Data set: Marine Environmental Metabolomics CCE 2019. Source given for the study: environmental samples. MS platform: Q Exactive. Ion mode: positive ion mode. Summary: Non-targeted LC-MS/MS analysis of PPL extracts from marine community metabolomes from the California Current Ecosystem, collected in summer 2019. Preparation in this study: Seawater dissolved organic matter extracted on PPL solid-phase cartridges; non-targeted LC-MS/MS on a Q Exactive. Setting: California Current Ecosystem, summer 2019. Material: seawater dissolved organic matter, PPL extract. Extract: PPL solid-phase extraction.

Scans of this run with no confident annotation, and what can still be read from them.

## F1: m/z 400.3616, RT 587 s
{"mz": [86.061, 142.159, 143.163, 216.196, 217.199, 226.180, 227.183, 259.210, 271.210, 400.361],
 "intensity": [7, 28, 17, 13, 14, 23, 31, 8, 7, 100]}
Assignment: Tentative composition C23H47N2O3+. What was isolated is the M+1 isotope of that ion.

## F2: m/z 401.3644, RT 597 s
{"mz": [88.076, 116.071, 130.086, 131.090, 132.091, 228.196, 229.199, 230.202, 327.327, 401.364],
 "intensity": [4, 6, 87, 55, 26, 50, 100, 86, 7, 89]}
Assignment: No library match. Formula: undetermined. Small ions: 130.086 C6H12NO2+, 116.071 C5H10NO2+.

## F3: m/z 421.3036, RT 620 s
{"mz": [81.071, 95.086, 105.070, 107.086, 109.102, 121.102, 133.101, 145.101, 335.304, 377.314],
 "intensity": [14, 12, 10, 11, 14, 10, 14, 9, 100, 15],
 "ion": ["C6H9+", "C7H11+", "C8H9+", "C8H11+", "C8H13+", "C9H13+", "C10H13+", "", "C19H40N2NaO+ (C3H2O3 lost)", "C21H42N2NaO2+ (CO2 lost)"]}
Assignment: Likely formula C22H42N2O4 ([M+Na]+, ion C22H42N2NaO4+). Another ion of the same compound would help confirm this. Confidence 0.89.
